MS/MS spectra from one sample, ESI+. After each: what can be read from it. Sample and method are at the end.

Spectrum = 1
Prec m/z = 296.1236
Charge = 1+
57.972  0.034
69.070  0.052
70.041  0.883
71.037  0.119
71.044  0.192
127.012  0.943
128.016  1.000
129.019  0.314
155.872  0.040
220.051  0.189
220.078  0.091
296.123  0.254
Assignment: Fragments with one fitting formula: 70.041 C2H4N3+, 69.070 C5H9+. It comes off at 4.2 min.

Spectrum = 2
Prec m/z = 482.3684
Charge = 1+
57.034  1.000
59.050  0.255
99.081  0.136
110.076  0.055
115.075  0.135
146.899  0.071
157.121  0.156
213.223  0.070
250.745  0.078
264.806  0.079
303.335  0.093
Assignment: C24H52NO8+; most likely C24H48O8 as [M+NH4]+. No structure assigned. Likely class: Organooxygen compounds. Confidence 0.84. It comes off at 5.2 min.
Peaks: m/z 115.075 C6H11O2+; m/z 99.081 C6H11O+; m/z 59.050 C3H7O+; m/z 57.034 C3H5O+
Candidates for C24H48O8 [M+NH4]+, with the chance of each: C=CCOCC(C)OCC(C)OCC(C)OCC(C)OCC(C)OCC(C)OCC(C)O (in silico), p=22%; none of these, p=78%

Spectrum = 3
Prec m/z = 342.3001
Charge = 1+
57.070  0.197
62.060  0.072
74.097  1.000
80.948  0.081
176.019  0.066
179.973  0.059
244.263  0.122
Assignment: C20H40NO3+; most likely C20H39NO3 as [M+H]+. No structure assigned. Confidence 0.86. It comes off at 5.8 min.
Peaks: m/z 244.263 C15H34NO+; m/z 74.097 C4H12N+; m/z 62.060 C2H8NO+; m/z 57.070 C4H9+

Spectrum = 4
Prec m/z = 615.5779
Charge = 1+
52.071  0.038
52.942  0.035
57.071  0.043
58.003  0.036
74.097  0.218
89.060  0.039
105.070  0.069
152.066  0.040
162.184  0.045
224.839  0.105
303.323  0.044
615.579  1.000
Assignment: Fragments with one fitting formula: 105.070 C8H9+, 74.097 C4H12N+. It comes off at 6.7 min.

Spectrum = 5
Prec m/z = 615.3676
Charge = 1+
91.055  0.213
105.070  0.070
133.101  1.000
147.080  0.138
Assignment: Ranked ion formulas (unconfirmed): C39H51O6+, score 0.82. If right, neutral C39H50O6, [M+H]+. Assuming C39H51O6+: fragment formulas: 147.080 C10H11O+, 133.101 C10H13+, 105.070 C8H9+, 91.055 C7H7+. It comes off at 6.8 min.

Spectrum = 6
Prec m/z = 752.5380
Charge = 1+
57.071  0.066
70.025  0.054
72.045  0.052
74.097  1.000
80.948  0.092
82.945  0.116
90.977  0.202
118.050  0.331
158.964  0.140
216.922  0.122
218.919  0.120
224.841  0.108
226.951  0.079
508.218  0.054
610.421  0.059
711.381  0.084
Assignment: Fragments with one fitting formula: 118.050 C4H8NO3+, 74.097 C4H12N+, 72.045 C3H6NO+. It comes off at 7.5 min.

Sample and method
Species: Bacillus subtilis
Instrument: Q Exactive HF
Preparation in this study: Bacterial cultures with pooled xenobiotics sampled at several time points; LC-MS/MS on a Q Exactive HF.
Time: time point 1
Method: Q Exactive HF
Study: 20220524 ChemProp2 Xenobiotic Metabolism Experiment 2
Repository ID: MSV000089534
